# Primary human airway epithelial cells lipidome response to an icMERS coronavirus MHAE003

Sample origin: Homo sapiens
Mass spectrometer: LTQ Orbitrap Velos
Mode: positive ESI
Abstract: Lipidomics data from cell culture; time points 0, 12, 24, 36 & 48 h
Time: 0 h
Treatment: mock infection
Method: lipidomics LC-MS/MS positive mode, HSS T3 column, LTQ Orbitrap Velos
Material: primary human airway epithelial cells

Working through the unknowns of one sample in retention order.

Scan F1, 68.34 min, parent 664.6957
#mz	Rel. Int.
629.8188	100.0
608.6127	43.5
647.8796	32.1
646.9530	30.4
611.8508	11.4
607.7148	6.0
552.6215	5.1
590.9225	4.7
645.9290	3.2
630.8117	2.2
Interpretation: Tentative composition C44H90NO2+. This scan alone may not settle the call. Some main peaks are unassigned, so the spectrum may be mixed.

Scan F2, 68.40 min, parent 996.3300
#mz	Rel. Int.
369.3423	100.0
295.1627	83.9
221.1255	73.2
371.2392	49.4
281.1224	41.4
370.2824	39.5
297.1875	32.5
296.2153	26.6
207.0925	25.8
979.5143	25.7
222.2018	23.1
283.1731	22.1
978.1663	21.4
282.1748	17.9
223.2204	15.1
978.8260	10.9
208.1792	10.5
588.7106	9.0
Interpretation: Reads as siloxane background ion. This scan alone may not settle the call. (p = 0.93)

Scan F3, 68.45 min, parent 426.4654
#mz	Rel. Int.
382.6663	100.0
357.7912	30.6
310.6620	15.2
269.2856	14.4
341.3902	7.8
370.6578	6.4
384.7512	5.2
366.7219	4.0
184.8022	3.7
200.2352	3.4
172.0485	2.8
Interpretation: Composition C28H60NO+; not identified further. This scan alone may not settle the call. Some main peaks are unassigned, so the spectrum may be mixed.

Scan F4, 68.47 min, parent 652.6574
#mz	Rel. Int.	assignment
368.3888	100.0	C24H50NO+
310.3104	90.3	C20H40NO+
328.3208	82.3	C20H42NO2+
298.3105	15.3	C19H40NO+
634.6438	14.2
324.3620	9.7	C22H46N+
292.3001	9.3	C20H38N+
280.2997	8.7	C19H38N+
396.4191	8.0	C26H54NO+
616.6360	7.1	C42H82NO+ loss of 2 H2O
352.3935	6.7	C24H50N+
282.2790	6.7	C18H36NO+
366.3726	5.5	C24H48NO+
109.1012	5.4	C8H13+
95.0857	5.0	C7H11+
300.2901	4.8	C18H38NO2+
633.6694	4.4
282.3152	4.2	C19H40N+
Interpretation: Probably Cer 42:0;O2, C42H85NO3, as [M+H]+. (p = 0.83)

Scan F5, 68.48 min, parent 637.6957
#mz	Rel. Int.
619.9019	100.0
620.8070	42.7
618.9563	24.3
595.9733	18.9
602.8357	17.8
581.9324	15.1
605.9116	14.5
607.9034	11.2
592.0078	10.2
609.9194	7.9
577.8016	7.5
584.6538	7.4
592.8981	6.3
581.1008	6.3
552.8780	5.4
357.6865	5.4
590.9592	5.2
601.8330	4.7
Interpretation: Reads as inorganic or metal-containing ion. (p = 0.65)

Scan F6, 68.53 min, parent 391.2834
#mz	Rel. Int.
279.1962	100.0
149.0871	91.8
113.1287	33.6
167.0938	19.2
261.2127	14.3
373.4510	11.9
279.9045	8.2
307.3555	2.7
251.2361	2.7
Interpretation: Tentative composition C24H39O4+. Some main peaks are unassigned, so the spectrum may be mixed.

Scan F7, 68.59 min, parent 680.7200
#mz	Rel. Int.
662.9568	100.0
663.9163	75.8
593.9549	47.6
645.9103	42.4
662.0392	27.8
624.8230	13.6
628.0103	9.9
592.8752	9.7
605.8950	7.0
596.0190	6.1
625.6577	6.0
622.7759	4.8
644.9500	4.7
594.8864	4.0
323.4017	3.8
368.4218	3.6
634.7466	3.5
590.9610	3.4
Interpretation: Reads as inorganic or metal-containing ion. (p = 0.65)

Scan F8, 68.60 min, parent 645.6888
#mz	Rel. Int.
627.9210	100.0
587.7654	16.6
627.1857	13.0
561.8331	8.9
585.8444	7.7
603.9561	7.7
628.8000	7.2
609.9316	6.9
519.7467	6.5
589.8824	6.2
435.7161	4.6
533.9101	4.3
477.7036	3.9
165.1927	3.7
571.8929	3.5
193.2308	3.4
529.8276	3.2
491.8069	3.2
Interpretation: Reads as inorganic or metal-containing ion. (p = 0.65)

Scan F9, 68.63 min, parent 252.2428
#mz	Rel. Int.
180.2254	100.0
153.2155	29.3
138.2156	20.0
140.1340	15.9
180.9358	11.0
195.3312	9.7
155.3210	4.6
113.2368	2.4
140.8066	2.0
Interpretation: Composition C15H30N3+; not identified further. This scan alone may not settle the call. Some main peaks are unassigned, so the spectrum may be mixed.

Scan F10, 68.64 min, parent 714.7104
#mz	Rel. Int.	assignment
264.2687	100.0	C18H34N+
282.2793	20.1	C18H36NO+
252.2686	12.9	C17H34N+
292.3002	3.5
714.7173	2.6	precursor
696.7047	2.1
Interpretation: Tentatively the lipid Cer 48:2;O2 (C48H93NO3, [M+H-H2O]+). (p = 0.61)

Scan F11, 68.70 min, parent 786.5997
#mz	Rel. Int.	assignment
184.1091	100.0	C6H19NO3P+
768.9696	26.0
768.0111	25.0
725.8259	7.0
726.9110	6.7
729.0012	5.6
727.9408	5.3
504.5689	5.2
592.8546	5.0
522.6613	4.8
184.9747	4.4
364.4428	3.8
601.8544	3.6
769.8275	3.1
755.0443	2.2
645.9178	2.1
750.9738	2.1
741.0962	2.1
Interpretation: Tentative composition C44H85NO8P+. Class: Glycerophospholipids. (p = 0.80)

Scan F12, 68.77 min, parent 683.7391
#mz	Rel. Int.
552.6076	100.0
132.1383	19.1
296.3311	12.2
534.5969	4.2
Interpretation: Reads as inorganic or metal-containing ion. (p = 0.80)

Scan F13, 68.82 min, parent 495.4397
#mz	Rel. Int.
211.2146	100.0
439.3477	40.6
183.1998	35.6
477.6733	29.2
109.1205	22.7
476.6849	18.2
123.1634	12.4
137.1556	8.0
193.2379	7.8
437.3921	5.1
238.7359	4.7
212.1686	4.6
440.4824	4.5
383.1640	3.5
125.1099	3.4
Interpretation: Composition C31H59O4+; not identified further. This scan alone may not settle the call.

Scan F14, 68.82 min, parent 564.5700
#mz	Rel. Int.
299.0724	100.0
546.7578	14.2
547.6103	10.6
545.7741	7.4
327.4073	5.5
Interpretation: Tentative composition C37H74NO2+.

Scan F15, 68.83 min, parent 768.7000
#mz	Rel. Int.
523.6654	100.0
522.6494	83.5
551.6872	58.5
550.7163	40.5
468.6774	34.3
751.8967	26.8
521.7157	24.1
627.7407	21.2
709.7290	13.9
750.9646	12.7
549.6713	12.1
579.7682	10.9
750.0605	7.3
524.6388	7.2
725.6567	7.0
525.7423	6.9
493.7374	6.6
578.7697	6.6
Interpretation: Tentative composition C47H92NO6+. The selected precursor is its M+2 isotope peak.
